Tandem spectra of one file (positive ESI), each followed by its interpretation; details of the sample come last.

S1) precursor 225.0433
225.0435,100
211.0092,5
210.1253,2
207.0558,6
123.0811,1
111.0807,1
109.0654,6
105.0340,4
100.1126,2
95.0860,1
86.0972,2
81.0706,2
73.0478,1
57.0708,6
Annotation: By mass alone: 109.0654 C7H9O+, 81.0706 C6H9+. Formula: undetermined. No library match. It comes off at 12.5 min.

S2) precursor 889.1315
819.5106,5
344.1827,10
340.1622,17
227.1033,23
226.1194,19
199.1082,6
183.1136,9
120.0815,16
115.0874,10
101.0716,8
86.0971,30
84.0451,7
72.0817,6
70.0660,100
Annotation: By mass alone: 120.0815 C8H10N+, 115.0874 C5H11N2O+, 101.0716 C4H9N2O+, 86.0971 C5H12N+, 84.0451 C4H6NO+. Commonly read as 120.0815 (phenylalanine immonium), 86.0971 (leucine or isoleucine immonium), though other structures fit. Formula: undetermined. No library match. It comes off at 12.8 min.

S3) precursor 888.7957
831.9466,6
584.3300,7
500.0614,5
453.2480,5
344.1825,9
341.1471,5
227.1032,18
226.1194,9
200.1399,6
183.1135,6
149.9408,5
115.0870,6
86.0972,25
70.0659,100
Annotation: By mass alone: 115.0870 C5H11N2O+, 86.0972 C5H12N+. Commonly read as 86.0972 (leucine or isoleucine immonium), though other structures fit. Formula: undetermined. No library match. It comes off at 12.8 min.

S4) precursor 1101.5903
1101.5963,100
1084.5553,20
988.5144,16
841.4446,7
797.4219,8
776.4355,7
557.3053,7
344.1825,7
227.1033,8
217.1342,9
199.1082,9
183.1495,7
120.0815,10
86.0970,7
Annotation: By mass alone: 120.0815 C8H10N+, 86.0970 C5H12N+. Commonly read as 120.0815 (phenylalanine immonium), 86.0970 (leucine or isoleucine immonium), though other structures fit. Formula: undetermined. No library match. It comes off at 12.7 min.

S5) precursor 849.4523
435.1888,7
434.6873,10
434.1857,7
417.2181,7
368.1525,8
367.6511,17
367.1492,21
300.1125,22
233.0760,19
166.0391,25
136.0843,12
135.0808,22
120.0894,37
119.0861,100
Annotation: By mass alone: 135.0808 C9H11O+, 119.0861 C9H11+. Formula: undetermined. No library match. It comes off at 13.7 min.

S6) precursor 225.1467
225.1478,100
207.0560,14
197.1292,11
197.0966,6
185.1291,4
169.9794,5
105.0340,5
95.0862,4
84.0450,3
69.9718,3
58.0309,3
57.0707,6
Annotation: Formula: undetermined. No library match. It comes off at 12.9 min.

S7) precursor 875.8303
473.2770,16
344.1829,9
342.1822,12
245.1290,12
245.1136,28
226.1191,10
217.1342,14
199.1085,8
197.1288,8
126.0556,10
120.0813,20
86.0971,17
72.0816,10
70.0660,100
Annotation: By mass alone: 126.0556 C6H8NO2+, 120.0813 C8H10N+, 86.0971 C5H12N+. Commonly read as 120.0813 (phenylalanine immonium), 86.0971 (leucine or isoleucine immonium), though other structures fit. Formula: undetermined. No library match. It comes off at 12.8 min.

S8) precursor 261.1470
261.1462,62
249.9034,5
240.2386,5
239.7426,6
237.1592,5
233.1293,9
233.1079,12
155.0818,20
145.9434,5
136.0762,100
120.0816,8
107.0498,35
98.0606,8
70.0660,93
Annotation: By mass alone: 107.0498 C7H7O+, 98.0606 C5H8NO+. Formula: undetermined. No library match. It comes off at 13.1 min.

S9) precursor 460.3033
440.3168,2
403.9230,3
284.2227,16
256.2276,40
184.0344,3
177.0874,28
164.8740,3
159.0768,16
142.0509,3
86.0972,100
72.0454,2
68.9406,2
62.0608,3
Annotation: By mass alone: 159.0768 C6H11N2O3+, 86.0972 C5H12N+. Commonly read as 86.0972 (leucine or isoleucine immonium), though other structures fit. Ranked ion formulas (unconfirmed): C22H42N3O7+ 0.13. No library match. It comes off at 13.5 min.

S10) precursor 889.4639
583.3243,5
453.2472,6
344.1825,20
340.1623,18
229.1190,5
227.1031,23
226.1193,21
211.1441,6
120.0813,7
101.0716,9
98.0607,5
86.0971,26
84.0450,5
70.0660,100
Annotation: By mass alone: 120.0813 C8H10N+, 101.0716 C4H9N2O+, 98.0607 C5H8NO+, 86.0971 C5H12N+, 84.0450 C4H6NO+. Commonly read as 86.0971 (leucine or isoleucine immonium), though other structures fit. Formula: undetermined. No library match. It comes off at 12.8 min.

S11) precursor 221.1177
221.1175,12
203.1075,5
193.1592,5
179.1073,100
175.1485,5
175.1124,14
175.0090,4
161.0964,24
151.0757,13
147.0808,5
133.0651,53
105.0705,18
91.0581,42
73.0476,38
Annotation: C13H17O3+; most likely C13H16O3 as [M+H]+. No structure assigned. Confidence 0.85. It comes off at 12.4 min.
Assigned peaks: 105.0705 = C8H9+ loss of C5H8O3; 133.0651 = C9H9O+ loss of C4H8O2; 147.0808 = C10H11O+ loss of C3H6O2; 151.0757 = C9H11O2+ loss of C4H6O; 161.0964 = C11H13O+ loss of C2H4O2; 175.1124 = C12H15O+ loss of CH2O2; 179.1073 = C11H15O2+ loss of C2H2O; 203.1075 = C13H15O2+ loss of H2O; 221.1175 = C13H17O3+ (precursor)

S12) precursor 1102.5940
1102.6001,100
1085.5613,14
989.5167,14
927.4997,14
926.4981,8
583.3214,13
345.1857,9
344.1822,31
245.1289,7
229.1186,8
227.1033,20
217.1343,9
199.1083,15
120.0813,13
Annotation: By mass alone: 120.0813 C8H10N+. Commonly read as 120.0813 (phenylalanine immonium), though other structures fit. Formula: undetermined. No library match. It comes off at 12.7 min.

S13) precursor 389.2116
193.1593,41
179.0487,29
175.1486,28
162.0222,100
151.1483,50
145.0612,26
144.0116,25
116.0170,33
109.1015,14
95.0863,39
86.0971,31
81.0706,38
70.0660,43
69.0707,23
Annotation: C18H33N2O5S+; most likely C18H32N2O5S as [M+H]+. No structure assigned. Likely class: Carboxylic acids and derivatives. Confidence 0.80. It comes off at 13.4 min.
Assigned peaks: 69.0707 = C5H9+; 70.0660 = C4H8N+; 81.0706 = C6H9+; 86.0971 = C5H12N+; 95.0863 = C7H11+; 109.1015 = C8H13+; 116.0170 = C4H6NOS+; 144.0116 = C5H6NO2S+; 145.0612 = C5H9N2O3+; 151.1483 = C11H19+; 162.0222 = C5H8NO3S+; 175.1486 = C13H19+; 179.0487 = C5H11N2O3S+; 193.1593 = C13H21O+ loss of C5H12N2O4S

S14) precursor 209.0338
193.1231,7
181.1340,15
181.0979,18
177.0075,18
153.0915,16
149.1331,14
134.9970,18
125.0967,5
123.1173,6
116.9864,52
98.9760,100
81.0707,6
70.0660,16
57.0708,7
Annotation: Probably not a sample metabolite as such: calcium adduct ion, CaC6H12NO3Na+. Confidence 0.71. It comes off at 12.8 min.

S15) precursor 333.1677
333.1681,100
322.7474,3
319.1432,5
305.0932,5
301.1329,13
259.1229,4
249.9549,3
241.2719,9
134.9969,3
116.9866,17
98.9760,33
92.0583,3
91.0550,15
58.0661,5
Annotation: Ion formula probably C17H26NaO5+. Another ion of the same compound would help confirm this. It comes off at 12.9 min.

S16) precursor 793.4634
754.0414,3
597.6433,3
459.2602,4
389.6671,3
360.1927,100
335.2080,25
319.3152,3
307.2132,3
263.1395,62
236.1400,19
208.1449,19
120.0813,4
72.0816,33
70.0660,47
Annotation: Ion formula probably C41H61N8O8+. Confidence 0.60. It comes off at 13.0 min.
Assigned peaks: 70.0660 = C4H8N+; 72.0816 = C4H10N+; 208.1449 = C11H18N3O+; 236.1400 = C12H18N3O2+; 263.1395 = C14H19N2O3+; 360.1927 = C19H26N3O4+

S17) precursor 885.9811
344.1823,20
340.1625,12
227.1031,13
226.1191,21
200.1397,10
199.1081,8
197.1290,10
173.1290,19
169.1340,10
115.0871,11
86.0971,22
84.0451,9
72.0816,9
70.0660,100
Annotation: By mass alone: 173.1290 C8H17N2O2+, 169.1340 C9H17N2O+, 115.0871 C5H11N2O+, 86.0971 C5H12N+, 84.0451 C4H6NO+. Commonly read as 86.0971 (leucine or isoleucine immonium), though other structures fit. Formula: undetermined. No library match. It comes off at 12.7 min.

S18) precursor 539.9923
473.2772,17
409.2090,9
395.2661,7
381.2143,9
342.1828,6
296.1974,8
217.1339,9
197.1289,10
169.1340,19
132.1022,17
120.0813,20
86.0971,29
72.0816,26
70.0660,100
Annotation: By mass alone: 169.1340 C9H17N2O+, 132.1022 C6H14NO2+, 120.0813 C8H10N+, 86.0971 C5H12N+. Commonly read as 120.0813 (phenylalanine immonium), 86.0971 (leucine or isoleucine immonium), though other structures fit. Formula: undetermined. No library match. It comes off at 12.6 min.

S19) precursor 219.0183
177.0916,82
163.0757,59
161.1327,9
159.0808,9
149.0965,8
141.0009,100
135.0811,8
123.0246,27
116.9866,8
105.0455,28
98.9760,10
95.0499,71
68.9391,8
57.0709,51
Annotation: By mass alone: 105.0455 C6H5N2+. Formula: undetermined. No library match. It comes off at 13.2 min.

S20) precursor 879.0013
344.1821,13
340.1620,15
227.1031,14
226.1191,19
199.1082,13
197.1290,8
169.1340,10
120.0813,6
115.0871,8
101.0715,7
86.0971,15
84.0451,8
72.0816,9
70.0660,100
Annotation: By mass alone: 169.1340 C9H17N2O+, 120.0813 C8H10N+, 115.0871 C5H11N2O+, 101.0715 C4H9N2O+, 86.0971 C5H12N+, 84.0451 C4H6NO+. Commonly read as 86.0971 (leucine or isoleucine immonium), though other structures fit. Formula: undetermined. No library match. It comes off at 12.7 min.

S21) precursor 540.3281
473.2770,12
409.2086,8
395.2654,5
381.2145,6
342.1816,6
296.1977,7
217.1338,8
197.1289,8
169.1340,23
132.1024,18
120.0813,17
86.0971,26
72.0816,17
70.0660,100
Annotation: By mass alone: 169.1340 C9H17N2O+, 132.1024 C6H14NO2+, 120.0813 C8H10N+, 86.0971 C5H12N+. Commonly read as 120.0813 (phenylalanine immonium), 86.0971 (leucine or isoleucine immonium), though other structures fit. Formula: undetermined. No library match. It comes off at 12.6 min.

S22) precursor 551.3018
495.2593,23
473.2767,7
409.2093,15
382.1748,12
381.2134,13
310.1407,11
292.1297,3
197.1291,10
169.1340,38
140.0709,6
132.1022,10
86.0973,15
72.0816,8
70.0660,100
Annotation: By mass alone: 169.1340 C9H17N2O+, 140.0709 C7H10NO2+, 132.1022 C6H14NO2+. Formula: undetermined. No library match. It comes off at 12.7 min.

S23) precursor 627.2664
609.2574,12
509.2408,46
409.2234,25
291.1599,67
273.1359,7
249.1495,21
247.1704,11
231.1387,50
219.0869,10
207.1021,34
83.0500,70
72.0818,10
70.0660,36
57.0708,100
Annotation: Losses from the precursor: H2O to 609.2574. Formula: undetermined. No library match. It comes off at 12.8 min.

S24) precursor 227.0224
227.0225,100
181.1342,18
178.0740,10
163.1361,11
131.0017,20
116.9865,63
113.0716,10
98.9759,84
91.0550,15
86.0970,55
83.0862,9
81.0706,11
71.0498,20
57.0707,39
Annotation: By mass alone: 91.0550 C7H7+, 71.0498 C4H7O+. Commonly read as 91.0550 (benzyl or tropylium), though other structures fit. Formula: undetermined. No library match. It comes off at 12.6 min.

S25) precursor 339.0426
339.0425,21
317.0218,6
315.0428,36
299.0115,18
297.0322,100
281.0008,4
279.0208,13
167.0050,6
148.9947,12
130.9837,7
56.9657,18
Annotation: Losses from the precursor: C2H2O to 297.0322, C2H4O2 to 279.0208. Ranked ion formulas (unconfirmed): C18H12O5P+ 0.19; C19H12ClO4+ 0.09. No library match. It comes off at 12.6 min.

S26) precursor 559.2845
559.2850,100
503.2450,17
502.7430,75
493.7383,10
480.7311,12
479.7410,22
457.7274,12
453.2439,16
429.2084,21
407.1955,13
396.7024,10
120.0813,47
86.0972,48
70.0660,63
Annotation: By mass alone: 120.0813 C8H10N+, 86.0972 C5H12N+. Commonly read as 120.0813 (phenylalanine immonium), 86.0972 (leucine or isoleucine immonium), though other structures fit. Formula: undetermined. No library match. It comes off at 12.7 min.

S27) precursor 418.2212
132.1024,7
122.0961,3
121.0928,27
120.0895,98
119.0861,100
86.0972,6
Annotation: By mass alone: 132.1024 C6H14NO2+, 119.0861 C9H11+. Formula: undetermined. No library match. It comes off at 13.7 min.

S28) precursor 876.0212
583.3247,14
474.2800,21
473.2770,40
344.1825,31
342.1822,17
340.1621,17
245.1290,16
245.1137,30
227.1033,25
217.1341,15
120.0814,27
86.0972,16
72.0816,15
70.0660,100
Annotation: By mass alone: 120.0814 C8H10N+, 86.0972 C5H12N+. Commonly read as 120.0814 (phenylalanine immonium), 86.0972 (leucine or isoleucine immonium), though other structures fit. Formula: undetermined. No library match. It comes off at 12.7 min.

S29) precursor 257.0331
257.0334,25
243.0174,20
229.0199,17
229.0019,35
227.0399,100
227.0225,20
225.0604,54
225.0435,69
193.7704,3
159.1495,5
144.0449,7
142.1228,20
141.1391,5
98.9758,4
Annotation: Losses from the precursor: C2H4 to 229.0019, CH2O to 227.0225. Formula: undetermined. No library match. It comes off at 12.6 min.

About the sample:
Source: Pseudomonas baetica
Instrument: Q Exactive
Study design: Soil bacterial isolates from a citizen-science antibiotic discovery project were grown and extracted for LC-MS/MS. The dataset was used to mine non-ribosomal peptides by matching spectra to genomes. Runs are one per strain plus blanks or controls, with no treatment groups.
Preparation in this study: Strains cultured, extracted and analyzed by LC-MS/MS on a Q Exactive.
Strain: 04-6(1)
Data set: Tiny Earth JGI strains Batch 1
Keywords: Tiny Earth, JGI, Antibiotic Discovery
